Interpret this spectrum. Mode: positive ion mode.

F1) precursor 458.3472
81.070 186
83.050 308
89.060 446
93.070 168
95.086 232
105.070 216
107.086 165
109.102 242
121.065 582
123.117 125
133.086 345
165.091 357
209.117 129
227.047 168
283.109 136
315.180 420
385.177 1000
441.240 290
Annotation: Composition C25H48NO6+; not identified further. tR 645 s.
Fragment ions: m/z 315.180 C16H27O6+; m/z 209.117 C12H17O3+; m/z 165.091 C10H13O2+; m/z 123.117 C9H15+; m/z 121.065 C8H9O+; m/z 109.102 C8H13+; m/z 107.086 C8H11+; m/z 105.070 C8H9+; m/z 95.086 C7H11+; m/z 93.070 C7H9+; m/z 83.050 C5H7O+; m/z 81.070 C6H9+

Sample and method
Organism listed for the study: Lingulodinium
MS platform: Q Exactive
Setting: coastal pier, red tide bloom
Method: positive mode
Material: sea spray aerosol (PPL extracted)
Data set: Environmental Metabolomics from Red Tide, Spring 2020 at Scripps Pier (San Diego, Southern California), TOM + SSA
